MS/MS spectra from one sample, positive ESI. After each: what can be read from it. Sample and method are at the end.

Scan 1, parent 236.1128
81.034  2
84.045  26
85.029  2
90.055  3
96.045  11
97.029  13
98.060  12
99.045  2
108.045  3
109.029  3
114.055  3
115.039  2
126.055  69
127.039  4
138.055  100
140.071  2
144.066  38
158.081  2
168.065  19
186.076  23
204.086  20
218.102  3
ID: [M+H]+ of C9H17NO6; probably Methyl 2-acetamido-2-deoxy-glucopyranoside, COC1OC(CO)C(O)C(O)C1NC(C)=O or a near isomer. Likely class: Organooxygen compounds. Confidence 0.83. Eluted at 0.7 min.
Candidates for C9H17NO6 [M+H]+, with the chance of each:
- Methyl 2-acetamido-2-deoxy-glucopyranoside, COC1OC(CO)C(O)C(O)C1NC(C)=O, p=0.29
- COC1OC(CO)C(O)C(NC(C)=O)C1O, p=0.04
- COC1OC(C(O)CO)C(O)C1NC(C)=O, p=0.03
- none of these, p=0.64
Peak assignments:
- m/z 84.045 C4H6NO+ loss of C5H12O5
- m/z 96.045 C5H6NO+ loss of C4H12O5
- m/z 97.029 C5H5O2+ loss of C4H13NO4
- m/z 98.060 C5H8NO+ loss of C4H10O5
- m/z 126.055 C6H8NO2+ loss of C3H10O4
- m/z 138.055 C7H8NO2+ loss of C2H10O4
- m/z 144.066 C6H10NO3+ loss of C3H8O3
- m/z 168.065 C8H10NO3+ loss of CH8O3
- m/z 186.076 C8H12NO4+ loss of CH6O2
- m/z 204.086 C8H14NO5+ loss of CH4O

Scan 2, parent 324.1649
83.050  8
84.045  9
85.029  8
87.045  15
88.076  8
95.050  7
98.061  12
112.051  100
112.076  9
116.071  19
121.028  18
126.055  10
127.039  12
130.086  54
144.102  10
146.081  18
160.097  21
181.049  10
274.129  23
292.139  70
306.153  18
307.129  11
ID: Ion C13H26NO8+, likely [M+H]+ of C13H25NO8; structure open. This scan alone may not settle the call. Confidence 0.89. Eluted at 0.7 min.
Peak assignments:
- m/z 83.050 C5H7O+
- m/z 84.045 C4H6NO+
- m/z 85.029 C4H5O2+
- m/z 87.045 C4H7O2+
- m/z 88.076 C4H10NO+
- m/z 95.050 C6H7O+
- m/z 98.061 C5H8NO+
- m/z 112.076 C6H10NO+
- m/z 116.071 C5H10NO2+
- m/z 121.028 C7H5O2+
- m/z 126.055 C6H8NO2+ loss of C7H18O6
- m/z 127.039 C6H7O3+ loss of C7H19NO5
- m/z 130.086 C6H12NO2+ loss of C7H14O6
- m/z 144.102 C7H14NO2+ loss of C6H12O6
- m/z 146.081 C6H12NO3+ loss of C7H14O5
- m/z 160.097 C7H14NO3+ loss of C6H12O5
- m/z 274.129 C12H20NO6+ loss of CH6O2
- m/z 292.139 C12H22NO7+ loss of CH4O

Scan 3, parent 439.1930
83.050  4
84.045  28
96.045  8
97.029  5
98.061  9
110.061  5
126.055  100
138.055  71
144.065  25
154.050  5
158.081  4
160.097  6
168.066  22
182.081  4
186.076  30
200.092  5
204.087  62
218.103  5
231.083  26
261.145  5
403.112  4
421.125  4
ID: [M+H]+ of C17H30N2O11; a weak lead is alpha-GalNpAc-(1->3)-GalpNAc-OMe, COC1OC(CO)C(O)C(OC2OC(CO)C(O)C(O)C2NC(C)=O)C1NC(C)=O or something close to it. Confidence 0.52. Eluted at 0.9 min.
Candidates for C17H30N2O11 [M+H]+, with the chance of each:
- alpha-GalNpAc-(1->3)-GalpNAc-OMe, COC1OC(CO)C(O)C(OC2OC(CO)C(O)C(O)C2NC(C)=O)C1NC(C)=O, p=0.06
- COC1OC(CO)C(OC2OC(CO)C(O)C(O)C2NC(C)=O)C(O)C1NC(C)=O, p=0.06
- none of these, p=0.88
Peak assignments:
- m/z 83.050 C5H7O+
- m/z 84.045 C4H6NO+
- m/z 96.045 C5H6NO+
- m/z 97.029 C5H5O2+
- m/z 98.061 C5H8NO+
- m/z 110.061 C6H8NO+
- m/z 126.055 C6H8NO2+
- m/z 138.055 C7H8NO2+
- m/z 144.065 C6H10NO3+
- m/z 154.050 C7H8NO3+
- m/z 158.081 C7H12NO3+
- m/z 160.097 C7H14NO3+
- m/z 168.066 C8H10NO3+
- m/z 182.081 C9H12NO3+
- m/z 186.076 C8H12NO4+
- m/z 200.092 C9H14NO4+
- m/z 204.087 C8H14NO5+
- m/z 218.103 C9H16NO5+
- m/z 231.083 C5H15N2O8+
- m/z 261.145 C11H21N2O5+ loss of C6H10O6

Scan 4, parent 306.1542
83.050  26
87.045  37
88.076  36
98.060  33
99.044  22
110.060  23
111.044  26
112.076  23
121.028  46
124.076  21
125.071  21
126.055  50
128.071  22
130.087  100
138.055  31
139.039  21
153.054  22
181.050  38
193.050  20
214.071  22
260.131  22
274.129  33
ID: Composition C13H24NO7+; not identified further. This scan alone may not settle the call. Confidence 0.95. Eluted at 1.1 min.
Peak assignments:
- m/z 83.050 C5H7O+
- m/z 87.045 C4H7O2+
- m/z 88.076 C4H10NO+
- m/z 98.060 C5H8NO+
- m/z 99.044 C5H7O2+
- m/z 110.060 C6H8NO+ loss of C7H16O6
- m/z 111.044 C6H7O2+ loss of C7H17NO5
- m/z 112.076 C6H10NO+ loss of C7H14O6
- m/z 121.028 C7H5O2+ loss of C6H19NO5
- m/z 124.076 C7H10NO+ loss of C6H14O6
- m/z 126.055 C6H8NO2+ loss of C7H16O5
- m/z 128.071 C6H10NO2+ loss of C7H14O5
- m/z 130.087 C6H12NO2+ loss of C7H12O5
- m/z 138.055 C7H8NO2+ loss of C6H16O5
- m/z 139.039 C7H7O3+ loss of C6H17NO4
- m/z 153.054 C8H9O3+ loss of C5H15NO4
- m/z 193.050 C10H9O4+ loss of C3H15NO3
- m/z 274.129 C12H20NO6+ loss of CH4O

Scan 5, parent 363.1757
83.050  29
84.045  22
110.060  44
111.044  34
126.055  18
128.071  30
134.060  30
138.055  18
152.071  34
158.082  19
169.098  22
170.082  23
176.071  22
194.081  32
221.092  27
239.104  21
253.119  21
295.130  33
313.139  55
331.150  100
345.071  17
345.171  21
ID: Best ion formula, uncertain: C15H27N2O8+. Confidence 0.61. Eluted at 1.1 min.
Peak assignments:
- m/z 83.050 C5H7O+
- m/z 84.045 C4H6NO+
- m/z 110.060 C6H8NO+
- m/z 111.044 C6H7O2+
- m/z 126.055 C6H8NO2+
- m/z 128.071 C6H10NO2+
- m/z 134.060 C8H8NO+
- m/z 138.055 C7H8NO2+
- m/z 152.071 C8H10NO2+
- m/z 158.082 C7H12NO3+
- m/z 169.098 C8H13N2O2+ loss of C7H14O6
- m/z 170.082 C8H12NO3+ loss of C7H15NO5
- m/z 176.071 C10H10NO2+ loss of C5H17NO6
- m/z 194.081 C10H12NO3+ loss of C5H15NO5
- m/z 253.119 C12H17N2O4+ loss of C3H10O4
- m/z 295.130 C14H19N2O5+ loss of CH8O3
- m/z 313.139 C14H21N2O6+ loss of CH6O2
- m/z 331.150 C14H23N2O7+ loss of CH4O

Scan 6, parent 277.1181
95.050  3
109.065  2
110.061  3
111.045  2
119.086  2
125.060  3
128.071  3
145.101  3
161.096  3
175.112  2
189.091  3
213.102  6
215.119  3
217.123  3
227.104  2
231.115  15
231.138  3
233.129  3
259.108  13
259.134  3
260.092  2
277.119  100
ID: Ion C14H17N2O4+, likely [M+H]+ of C14H16N2O4; structure open. Confidence 0.74. Eluted at 1.8 min.
Peak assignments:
- m/z 95.050 C6H7O+ loss of C8H10N2O3
- m/z 109.065 C7H9O+ loss of C7H8N2O3
- m/z 110.061 C6H8NO+ loss of C8H9NO3
- m/z 111.045 C6H7O2+ loss of C8H10N2O2
- m/z 119.086 C9H11+ loss of C5H6N2O4
- m/z 125.060 C7H9O2+ loss of C7H8N2O2
- m/z 128.071 C6H10NO2+ loss of C8H7NO2
- m/z 145.101 C11H13+ loss of C3H4N2O4
- m/z 161.096 C11H13O+ loss of C3H4N2O3
- m/z 175.112 C12H15O+ loss of C2H2N2O3
- m/z 189.091 C12H13O2+ loss of C2H4N2O2
- m/z 213.102 C13H13N2O+ loss of CH2O2 + H2O
- m/z 215.119 C13H15N2O+ loss of CH2O3
- m/z 227.104 C10H15N2O4+ loss of C4H2
- m/z 233.129 C13H17N2O2+ loss of CO2
- m/z 259.108 C14H15N2O3+ loss of H2O
- m/z 260.092 C14H14NO4+ loss of NH3
- m/z 277.119 precursor

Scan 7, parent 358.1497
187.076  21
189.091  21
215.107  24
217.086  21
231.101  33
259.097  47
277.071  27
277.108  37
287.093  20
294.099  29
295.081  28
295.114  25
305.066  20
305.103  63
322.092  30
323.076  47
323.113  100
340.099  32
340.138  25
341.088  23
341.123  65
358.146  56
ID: Mass differences fit NH3 to 341.123, H2O + NH3 to 323.113. Candidate ion formulas, none certain: C16H24NO8+, score 0.87. Under C16H24NO8+: peaks explained: 341.123 C16H21O8+, 323.113 C16H19O7+, 305.103 C16H17O6+, 295.081 C14H15O7+, 287.093 C16H15O5+, 277.108 C15H17O5+, 277.071 C14H13O6+, 259.097 C15H15O4+, 217.086 C13H13O3+, 215.107 C14H15O2+, 189.091 C12H13O2+, 187.076 C12H11O2+. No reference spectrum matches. Eluted at 2.4 min.

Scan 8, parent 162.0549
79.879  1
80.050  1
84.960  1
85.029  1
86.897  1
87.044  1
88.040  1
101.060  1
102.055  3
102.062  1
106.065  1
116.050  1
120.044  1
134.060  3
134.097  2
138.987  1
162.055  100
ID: Composition C9H8NO2+; not identified further. Eluted at 2.5 min.

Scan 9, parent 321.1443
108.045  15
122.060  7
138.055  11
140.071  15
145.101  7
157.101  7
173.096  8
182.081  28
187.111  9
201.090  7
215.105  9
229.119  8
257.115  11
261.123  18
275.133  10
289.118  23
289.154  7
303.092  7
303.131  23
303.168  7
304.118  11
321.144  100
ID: Composition C16H21N2O5+; not identified further. This scan alone may not settle the call. Confidence 0.97. Eluted at 3.9 min.
Peak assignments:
- m/z 108.045 C6H6NO+
- m/z 122.060 C7H8NO+ loss of C9H13NO4
- m/z 138.055 C7H8NO2+ loss of C9H13NO3
- m/z 140.071 C7H10NO2+ loss of C9H11NO3
- m/z 145.101 C11H13+ loss of C5H8N2O5
- m/z 157.101 C12H13+ loss of C4H8N2O5
- m/z 182.081 C9H12NO3+ loss of C7H9NO2
- m/z 187.111 C13H15O+ loss of C3H6N2O4
- m/z 229.119 C10H17N2O4+ loss of C6H4O
- m/z 289.118 C15H17N2O4+ loss of CH4O
- m/z 304.118 C16H18NO5+ loss of NH3
- m/z 321.144 precursor

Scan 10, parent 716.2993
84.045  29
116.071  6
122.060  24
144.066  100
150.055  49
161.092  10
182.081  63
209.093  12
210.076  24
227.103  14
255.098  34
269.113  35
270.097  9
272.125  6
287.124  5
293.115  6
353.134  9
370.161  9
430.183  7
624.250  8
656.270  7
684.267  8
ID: Best ion formula, uncertain: C30H46N5O15+. Confidence 0.54. Eluted at 4.5 min.
Peak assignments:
- m/z 84.045 C4H6NO+
- m/z 116.071 C5H10NO2+
- m/z 122.060 C7H8NO+
- m/z 144.066 C6H10NO3+
- m/z 150.055 C8H8NO2+
- m/z 161.092 C6H13N2O3+
- m/z 182.081 C9H12NO3+
- m/z 209.093 C10H13N2O3+
- m/z 210.076 C10H12NO4+
- m/z 227.103 C10H15N2O4+
- m/z 255.098 C11H15N2O5+
- m/z 269.113 C12H17N2O5+
- m/z 272.125 C11H18N3O5+
- m/z 287.124 C12H19N2O6+
- m/z 370.161 C16H24N3O7+
- m/z 430.183 C18H28N3O9+

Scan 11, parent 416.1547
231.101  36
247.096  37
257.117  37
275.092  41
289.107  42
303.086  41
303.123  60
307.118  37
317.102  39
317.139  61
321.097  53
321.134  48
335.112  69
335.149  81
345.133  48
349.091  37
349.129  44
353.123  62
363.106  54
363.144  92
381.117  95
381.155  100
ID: Ion C18H26NO10+, likely [M+NH4]+ of C18H22O10; structure open. Confidence 0.97. Eluted at 4.5 min.
Peak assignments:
- m/z 231.101 C14H15O3+ loss of C4H11NO7
- m/z 247.096 C14H15O4+ loss of C4H11NO6
- m/z 257.117 C16H17O3+ loss of C2H9NO7
- m/z 275.092 C15H15O5+ loss of C3H11NO5
- m/z 289.107 C16H17O5+ loss of C2H9NO5
- m/z 303.086 C16H15O6+ loss of C2H11NO4
- m/z 303.123 C17H19O5+ loss of CH7NO5
- m/z 307.118 C16H19O6+ loss of C2H7NO4
- m/z 317.102 C17H17O6+ loss of CH9NO4
- m/z 321.097 C16H17O7+ loss of C2H9NO3
- m/z 321.134 C17H21O6+ loss of CH5NO4
- m/z 335.112 C17H19O7+ loss of CH7NO3
- m/z 349.091 C17H17O8+ loss of CH9NO2
- m/z 353.123 C17H21O8+ loss of CH5NO2

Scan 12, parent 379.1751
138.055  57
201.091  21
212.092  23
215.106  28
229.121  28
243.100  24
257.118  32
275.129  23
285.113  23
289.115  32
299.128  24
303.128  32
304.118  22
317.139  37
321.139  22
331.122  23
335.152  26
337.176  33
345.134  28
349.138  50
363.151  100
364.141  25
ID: Best ion formula, uncertain: C20H27O7+. Eluted at 5.0 min.

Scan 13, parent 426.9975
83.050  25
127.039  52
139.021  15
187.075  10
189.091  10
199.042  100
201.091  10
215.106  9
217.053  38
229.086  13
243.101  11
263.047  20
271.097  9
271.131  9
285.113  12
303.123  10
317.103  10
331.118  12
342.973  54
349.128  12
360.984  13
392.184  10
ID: By mass alone: 127.039 C6H7O3+, 83.050 C5H7O+. No confident formula. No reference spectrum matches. Eluted at 5.6 min.

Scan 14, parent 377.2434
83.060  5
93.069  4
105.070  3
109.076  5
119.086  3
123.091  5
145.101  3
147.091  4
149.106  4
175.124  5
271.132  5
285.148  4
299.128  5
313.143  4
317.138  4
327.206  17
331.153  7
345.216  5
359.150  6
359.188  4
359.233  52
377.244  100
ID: Ion C21H33N2O4+, likely [M+H]+ of C21H32N2O4; structure open. Confidence 0.87. Eluted at 6.4 min.
Peak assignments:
- m/z 83.060 C4H7N2+
- m/z 93.069 C7H9+
- m/z 105.070 C8H9+
- m/z 109.076 C6H9N2+
- m/z 119.086 C9H11+
- m/z 145.101 C11H13+
- m/z 175.124 C11H15N2+
- m/z 327.206 C20H27N2O2+ loss of CH6O2
- m/z 359.233 C21H31N2O3+ loss of H2O
- m/z 377.244 precursor

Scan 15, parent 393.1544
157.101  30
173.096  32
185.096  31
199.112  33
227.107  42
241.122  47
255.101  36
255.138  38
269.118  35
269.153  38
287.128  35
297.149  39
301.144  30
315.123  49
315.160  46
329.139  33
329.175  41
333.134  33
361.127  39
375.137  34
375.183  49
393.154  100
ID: Ion C20H25O8+, likely [M+H]+ of C20H24O8; structure open. Confidence 0.85. Eluted at 6.5 min.
Peak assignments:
- m/z 157.101 C12H13+
- m/z 185.096 C13H13O+
- m/z 199.112 C14H15O+ loss of C6H10O7
- m/z 227.107 C15H15O2+ loss of C5H10O6
- m/z 241.122 C16H17O2+ loss of C4H8O6
- m/z 255.101 C16H15O3+ loss of C4H10O5
- m/z 255.138 C17H19O2+ loss of C3H6O6
- m/z 269.118 C17H17O3+ loss of C3H8O5
- m/z 287.128 C17H19O4+ loss of C3H6O4
- m/z 297.149 C19H21O3+ loss of CH4O5
- m/z 301.144 C18H21O4+ loss of C2H4O4
- m/z 315.123 C18H19O5+ loss of C2H6O3
- m/z 315.160 C19H23O4+ loss of CH2O4
- m/z 329.139 C19H21O5+ loss of CH2O2 + H2O
- m/z 333.134 C18H21O6+ loss of C2H4O2
- m/z 393.154 precursor

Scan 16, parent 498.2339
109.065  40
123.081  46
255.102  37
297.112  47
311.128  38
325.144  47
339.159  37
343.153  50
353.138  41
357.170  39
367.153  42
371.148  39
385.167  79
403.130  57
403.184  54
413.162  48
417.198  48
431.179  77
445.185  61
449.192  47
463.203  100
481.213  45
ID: Best ion formula, uncertain: C24H36NO10+. Eluted at 6.6 min.

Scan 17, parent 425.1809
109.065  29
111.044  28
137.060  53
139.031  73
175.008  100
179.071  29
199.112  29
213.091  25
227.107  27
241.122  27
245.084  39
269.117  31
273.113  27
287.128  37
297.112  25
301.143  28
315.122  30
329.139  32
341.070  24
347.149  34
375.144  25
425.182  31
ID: Ion C21H29O9+, likely [M+H]+ of C21H28O9; structure open. Confidence 0.84. Eluted at 6.8 min.
Peak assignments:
- m/z 109.065 C7H9O+
- m/z 111.044 C6H7O2+
- m/z 137.060 C8H9O2+
- m/z 179.071 C10H11O3+
- m/z 199.112 C14H15O+
- m/z 213.091 C14H13O2+
- m/z 227.107 C15H15O2+ loss of C6H14O7
- m/z 241.122 C16H17O2+ loss of C5H12O7
- m/z 273.113 C16H17O4+ loss of C5H12O5
- m/z 287.128 C17H19O4+ loss of C4H10O5
- m/z 297.112 C18H17O4+ loss of C3H12O5
- m/z 301.143 C18H21O4+ loss of C3H8O5
- m/z 315.122 C18H19O5+ loss of C3H10O4
- m/z 329.139 C19H21O5+ loss of C2H8O4
- m/z 347.149 C19H23O6+ loss of C2H6O3
- m/z 375.144 C20H23O7+ loss of CH6O2
- m/z 425.182 precursor

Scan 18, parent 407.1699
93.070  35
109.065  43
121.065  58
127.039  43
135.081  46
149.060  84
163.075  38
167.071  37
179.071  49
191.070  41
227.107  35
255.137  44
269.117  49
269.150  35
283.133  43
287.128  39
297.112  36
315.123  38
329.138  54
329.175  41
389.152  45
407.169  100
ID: Ion C21H27O8+, likely [M+H]+ of C21H26O8; structure open. Confidence 0.84. Eluted at 7.5 min.
Peak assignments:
- m/z 93.070 C7H9+
- m/z 109.065 C7H9O+
- m/z 121.065 C8H9O+
- m/z 127.039 C6H7O3+
- m/z 135.081 C9H11O+
- m/z 149.060 C9H9O2+
- m/z 163.075 C10H11O2+
- m/z 167.071 C9H11O3+
- m/z 179.071 C10H11O3+
- m/z 191.070 C11H11O3+
- m/z 227.107 C15H15O2+ loss of C6H12O6
- m/z 255.137 C17H19O2+ loss of C4H8O6
- m/z 269.117 C17H17O3+ loss of C4H10O5
- m/z 283.133 C18H19O3+ loss of C3H8O5
- m/z 287.128 C17H19O4+ loss of C4H8O4
- m/z 297.112 C18H17O4+ loss of C3H10O4
- m/z 315.123 C18H19O5+ loss of C3H8O3
- m/z 329.138 C19H21O5+ loss of C2H6O3
- m/z 329.175 C20H25O4+ loss of CH2O4
- m/z 407.169 precursor

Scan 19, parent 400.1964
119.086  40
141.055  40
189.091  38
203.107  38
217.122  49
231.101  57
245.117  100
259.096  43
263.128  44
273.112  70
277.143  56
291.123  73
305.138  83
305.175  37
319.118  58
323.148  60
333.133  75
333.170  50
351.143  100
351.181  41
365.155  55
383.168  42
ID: Ion C19H30NO8+, likely [M+NH4]+ of C19H26O8; structure open. Confidence 0.96. Eluted at 8.3 min.
Peak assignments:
- m/z 119.086 C9H11+
- m/z 141.055 C7H9O3+
- m/z 189.091 C12H13O2+
- m/z 203.107 C13H15O2+ loss of C6H15NO6
- m/z 217.122 C14H17O2+ loss of C5H13NO6
- m/z 263.128 C15H19O4+ loss of C4H11NO4
- m/z 273.112 C16H17O4+ loss of C3H13NO4
- m/z 277.143 C16H21O4+ loss of C3H9NO4
- m/z 291.123 C16H19O5+ loss of C3H11NO3
- m/z 305.138 C17H21O5+ loss of C2H9NO3
- m/z 305.175 C18H25O4+ loss of CH5NO4
- m/z 319.118 C17H19O6+ loss of C2H11NO2
- m/z 323.148 C17H23O6+ loss of C2H7NO2
- m/z 333.133 C18H21O6+ loss of CH9NO2
- m/z 351.143 C18H23O7+ loss of CH7NO

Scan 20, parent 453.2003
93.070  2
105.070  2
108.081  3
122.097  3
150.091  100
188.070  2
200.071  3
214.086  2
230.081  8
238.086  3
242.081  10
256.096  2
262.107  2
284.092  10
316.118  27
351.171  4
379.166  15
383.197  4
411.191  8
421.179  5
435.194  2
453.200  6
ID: Best ion formula, uncertain: C25H29N2O6+. Confidence 0.88. Eluted at 8.6 min.
Peak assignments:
- m/z 150.091 C9H12NO+
- m/z 230.081 C13H12NO3+
- m/z 242.081 C14H12NO3+
- m/z 284.092 C16H14NO4+ loss of C9H15NO2
- m/z 316.118 C17H18NO5+ loss of C8H11NO
- m/z 351.171 C21H23N2O3+ loss of C4H6O3
- m/z 379.166 C22H23N2O4+ loss of C3H6O2
- m/z 411.191 C23H27N2O5+ loss of C2H2O
- m/z 453.200 precursor

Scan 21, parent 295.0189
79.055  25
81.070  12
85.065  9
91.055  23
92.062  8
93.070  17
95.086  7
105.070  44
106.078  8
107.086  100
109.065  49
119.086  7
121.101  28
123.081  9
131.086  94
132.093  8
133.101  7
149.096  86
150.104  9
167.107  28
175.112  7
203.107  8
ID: By mass alone: 93.070 C7H9+, 91.055 C7H7+, 85.065 C5H9O+, 81.070 C6H9+, 79.055 C6H7+. Often a marker: 91.055 (benzyl or tropylium); isomers are possible. No confident formula. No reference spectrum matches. Eluted at 9.1 min.

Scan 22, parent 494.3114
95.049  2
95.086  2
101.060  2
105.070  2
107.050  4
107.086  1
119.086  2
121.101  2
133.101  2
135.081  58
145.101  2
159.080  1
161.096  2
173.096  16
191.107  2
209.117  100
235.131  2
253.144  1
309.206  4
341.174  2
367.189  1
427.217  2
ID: [M+NH4]+ of C27H40O7, probably CCCCOCCOCC(O)COc1ccc(C(C)(C)c2ccc(OCC(O)CO)cc2)cc1. Confidence 0.76. Eluted at 9.5 min.
Candidates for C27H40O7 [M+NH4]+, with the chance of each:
- CCCCOCCOCC(O)COc1ccc(C(C)(C)c2ccc(OCC(O)CO)cc2)cc1, p=0.76
- none of these, p=0.24
Peak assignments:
- m/z 135.081 C9H11O+
- m/z 209.117 C12H17O3+

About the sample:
Source given for the study: environmental samples
Acquired on: Q Exactive
Preparation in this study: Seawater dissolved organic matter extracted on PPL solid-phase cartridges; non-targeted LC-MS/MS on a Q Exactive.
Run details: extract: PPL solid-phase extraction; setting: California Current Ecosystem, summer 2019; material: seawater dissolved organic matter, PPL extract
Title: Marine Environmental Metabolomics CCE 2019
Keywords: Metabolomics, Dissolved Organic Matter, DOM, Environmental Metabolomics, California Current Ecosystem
